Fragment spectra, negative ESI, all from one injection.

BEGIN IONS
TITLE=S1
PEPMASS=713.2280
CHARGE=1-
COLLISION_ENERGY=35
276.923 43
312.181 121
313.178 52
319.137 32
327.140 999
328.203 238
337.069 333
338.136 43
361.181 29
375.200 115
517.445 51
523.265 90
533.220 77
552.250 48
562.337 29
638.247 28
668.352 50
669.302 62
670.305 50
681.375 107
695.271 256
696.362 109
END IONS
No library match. Formula candidates: C26H42N4O17P- (66% of fragment height). RT = 35.7 min

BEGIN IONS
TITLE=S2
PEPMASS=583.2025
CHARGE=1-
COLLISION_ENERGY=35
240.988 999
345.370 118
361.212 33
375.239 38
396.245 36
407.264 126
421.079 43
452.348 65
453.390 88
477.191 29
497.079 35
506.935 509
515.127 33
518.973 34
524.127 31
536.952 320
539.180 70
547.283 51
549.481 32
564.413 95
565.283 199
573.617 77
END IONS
Ion formula probably C27H35O14-. A better scan would help confirm this. Much of the strong signal is not assigned to this ion. RT = 33.1 min

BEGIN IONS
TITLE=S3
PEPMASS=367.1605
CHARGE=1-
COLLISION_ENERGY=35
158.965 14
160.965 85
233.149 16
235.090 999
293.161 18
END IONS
Ion formula probably C15H27O10-. A better scan would help confirm this. Much of the strong signal is not assigned to this ion. RT = 34.2 min

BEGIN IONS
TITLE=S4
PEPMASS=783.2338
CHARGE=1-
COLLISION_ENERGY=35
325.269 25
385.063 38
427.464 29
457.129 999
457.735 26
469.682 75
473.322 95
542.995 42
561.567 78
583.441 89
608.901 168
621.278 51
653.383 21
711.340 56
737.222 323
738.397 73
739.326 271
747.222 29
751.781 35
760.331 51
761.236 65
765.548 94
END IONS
Ion formula probably C35H43O20-. RT = 35.9 min

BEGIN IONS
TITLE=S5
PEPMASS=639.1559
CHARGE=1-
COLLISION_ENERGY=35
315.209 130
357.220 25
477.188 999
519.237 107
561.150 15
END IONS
Ion formula probably C28H31O17-. Another ion of the same compound would help confirm this. Much of the strong signal is not assigned to this ion. RT = 36.7 min

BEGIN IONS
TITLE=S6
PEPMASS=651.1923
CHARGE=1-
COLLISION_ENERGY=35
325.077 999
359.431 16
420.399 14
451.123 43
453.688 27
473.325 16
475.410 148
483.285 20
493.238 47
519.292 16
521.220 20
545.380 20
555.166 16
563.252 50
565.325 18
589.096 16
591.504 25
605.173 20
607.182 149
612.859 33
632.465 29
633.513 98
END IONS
Ion formula probably C30H35O16-. Confidence 0.86. RT = 36.3 min.
Fragment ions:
- 451.123: C21H23O11-
- 325.077: C11H17O11-

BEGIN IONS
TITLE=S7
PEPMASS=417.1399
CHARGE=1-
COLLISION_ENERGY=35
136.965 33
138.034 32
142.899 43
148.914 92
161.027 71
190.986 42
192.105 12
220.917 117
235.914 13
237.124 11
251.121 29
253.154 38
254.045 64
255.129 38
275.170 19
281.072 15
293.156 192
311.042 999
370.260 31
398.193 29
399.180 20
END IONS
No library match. Formula candidates: C20H22FN4O3S- (59% of fragment height). If right, neutral C20H23FN4O3S, [M-H]-. RT = 34.4 min

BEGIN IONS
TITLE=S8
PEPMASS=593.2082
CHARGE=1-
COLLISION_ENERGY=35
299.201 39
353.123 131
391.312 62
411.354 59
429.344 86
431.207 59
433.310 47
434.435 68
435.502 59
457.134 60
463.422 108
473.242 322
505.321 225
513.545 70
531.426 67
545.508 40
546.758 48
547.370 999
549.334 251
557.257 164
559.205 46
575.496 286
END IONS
Ion formula probably C25H37O16-. Much of the strong signal is not assigned to this ion. RT = 34.7 min

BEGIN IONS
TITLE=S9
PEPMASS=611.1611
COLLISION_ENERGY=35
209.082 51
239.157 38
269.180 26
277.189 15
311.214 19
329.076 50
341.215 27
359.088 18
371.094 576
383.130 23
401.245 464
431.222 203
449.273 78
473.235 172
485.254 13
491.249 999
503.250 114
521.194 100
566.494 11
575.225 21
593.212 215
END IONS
Ion formula probably C27H31O16-. A better scan would help confirm this. Much of the strong signal is not assigned to this ion. RT = 33.7 min

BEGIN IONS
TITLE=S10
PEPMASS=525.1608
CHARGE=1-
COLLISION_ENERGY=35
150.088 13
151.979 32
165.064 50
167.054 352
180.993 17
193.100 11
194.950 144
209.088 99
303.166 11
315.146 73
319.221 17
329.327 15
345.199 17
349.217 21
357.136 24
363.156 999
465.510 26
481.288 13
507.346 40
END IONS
Ion formula probably C24H29O13-. A better scan would help confirm this. Much of the strong signal is not assigned to this ion. RT = 34.6 min

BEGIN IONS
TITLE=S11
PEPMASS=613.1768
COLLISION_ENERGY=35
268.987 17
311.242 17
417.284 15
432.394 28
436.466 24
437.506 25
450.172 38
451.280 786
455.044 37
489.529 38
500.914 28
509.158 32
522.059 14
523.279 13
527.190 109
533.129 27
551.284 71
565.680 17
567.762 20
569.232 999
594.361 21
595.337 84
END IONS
Ion formula probably C27H33O16-. Another ion of the same compound would help confirm this. Much of the strong signal is not assigned to this ion. RT = 36.4 min

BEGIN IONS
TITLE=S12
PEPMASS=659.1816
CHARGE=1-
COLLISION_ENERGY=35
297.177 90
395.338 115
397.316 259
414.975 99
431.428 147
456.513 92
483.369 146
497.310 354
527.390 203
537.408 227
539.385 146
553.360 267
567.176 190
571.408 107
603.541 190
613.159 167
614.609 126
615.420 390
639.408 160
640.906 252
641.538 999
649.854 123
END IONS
Ion formula probably C28H35O18-. Much of the strong signal is not assigned to this ion. RT = 36.5 min

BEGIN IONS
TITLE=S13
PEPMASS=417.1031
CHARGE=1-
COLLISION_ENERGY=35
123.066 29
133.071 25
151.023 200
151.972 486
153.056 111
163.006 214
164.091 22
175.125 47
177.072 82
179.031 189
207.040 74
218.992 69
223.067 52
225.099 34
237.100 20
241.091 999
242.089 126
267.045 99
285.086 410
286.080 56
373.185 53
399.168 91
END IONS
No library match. Formula candidates: C13H27N2O7P2S- (90% of fragment height). RT = 34.9 min

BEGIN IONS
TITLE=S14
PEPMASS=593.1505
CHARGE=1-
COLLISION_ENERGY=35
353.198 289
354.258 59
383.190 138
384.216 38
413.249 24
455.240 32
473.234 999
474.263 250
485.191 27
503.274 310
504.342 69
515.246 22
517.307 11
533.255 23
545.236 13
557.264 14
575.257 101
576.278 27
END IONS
Ion formula probably C27H29O15-. A better scan would help confirm this. Much of the strong signal is not assigned to this ion. RT = 36.8 min

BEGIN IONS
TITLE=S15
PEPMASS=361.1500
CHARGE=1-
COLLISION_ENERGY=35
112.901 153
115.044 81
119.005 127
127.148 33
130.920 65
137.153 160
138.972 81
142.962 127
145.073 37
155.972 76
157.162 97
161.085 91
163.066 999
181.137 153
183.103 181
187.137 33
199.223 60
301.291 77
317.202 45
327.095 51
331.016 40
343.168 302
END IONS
Ion formula probably C16H25O9-. A better scan would help confirm this. Much of the strong signal is not assigned to this ion. RT = 33.3 min

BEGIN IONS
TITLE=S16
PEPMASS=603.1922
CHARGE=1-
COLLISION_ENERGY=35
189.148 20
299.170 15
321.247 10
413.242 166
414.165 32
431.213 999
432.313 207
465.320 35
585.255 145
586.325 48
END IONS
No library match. Formula candidates: C20H36N4O15P- (61% of fragment height). RT = 37.0 min

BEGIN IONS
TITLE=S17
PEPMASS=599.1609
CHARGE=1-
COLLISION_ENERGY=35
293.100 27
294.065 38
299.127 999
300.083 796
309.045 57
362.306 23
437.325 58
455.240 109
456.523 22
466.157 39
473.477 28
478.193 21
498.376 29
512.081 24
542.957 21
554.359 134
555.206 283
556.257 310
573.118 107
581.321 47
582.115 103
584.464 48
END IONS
Ion formula probably C26H31O16-. RT = 34.7 min

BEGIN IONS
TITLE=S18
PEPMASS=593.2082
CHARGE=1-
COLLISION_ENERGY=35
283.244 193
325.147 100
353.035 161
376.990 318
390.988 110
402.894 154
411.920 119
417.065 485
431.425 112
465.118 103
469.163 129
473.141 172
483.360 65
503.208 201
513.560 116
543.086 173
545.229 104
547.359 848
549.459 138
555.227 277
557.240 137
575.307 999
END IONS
Ion formula probably C25H37O16-. Much of the strong signal is not assigned to this ion. RT = 35.1 min

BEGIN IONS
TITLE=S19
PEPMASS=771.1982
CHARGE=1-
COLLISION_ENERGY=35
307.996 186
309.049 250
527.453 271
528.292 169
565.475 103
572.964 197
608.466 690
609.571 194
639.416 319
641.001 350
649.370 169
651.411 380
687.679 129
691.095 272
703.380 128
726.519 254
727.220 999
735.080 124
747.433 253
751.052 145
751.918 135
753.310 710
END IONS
Ion formula probably C33H39O21-. Much of the strong signal is not assigned to this ion. RT = 36.8 min

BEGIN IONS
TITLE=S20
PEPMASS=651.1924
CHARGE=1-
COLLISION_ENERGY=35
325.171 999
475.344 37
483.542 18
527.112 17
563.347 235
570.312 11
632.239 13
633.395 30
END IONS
Ion formula probably C30H35O16-. A better scan would help confirm this. Much of the strong signal is not assigned to this ion. RT = 35.9 min

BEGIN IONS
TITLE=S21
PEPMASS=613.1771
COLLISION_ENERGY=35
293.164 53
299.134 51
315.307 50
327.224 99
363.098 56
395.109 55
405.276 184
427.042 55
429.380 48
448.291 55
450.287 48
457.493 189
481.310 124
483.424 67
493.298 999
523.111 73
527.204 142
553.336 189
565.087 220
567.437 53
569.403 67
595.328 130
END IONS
Ion formula probably C27H33O16-. Much of the strong signal is not assigned to this ion. RT = 34.4 min

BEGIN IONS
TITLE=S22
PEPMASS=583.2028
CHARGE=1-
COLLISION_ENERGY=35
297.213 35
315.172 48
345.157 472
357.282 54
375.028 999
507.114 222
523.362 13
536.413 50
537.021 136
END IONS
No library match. No formula scored well. RT = 36.5 min

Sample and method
Listed for the study as a whole: Petroselinum crispum, blank sample
MS platform: LTQ-FT (Thermo Fisher Scientific)
Sample metadata: tissue: root; organism: Petroselinum crispum; treatment: cultivation shelf grown, 15N labeled; cultivar: Paramount
Dataset: LC-MS analysis of parsley
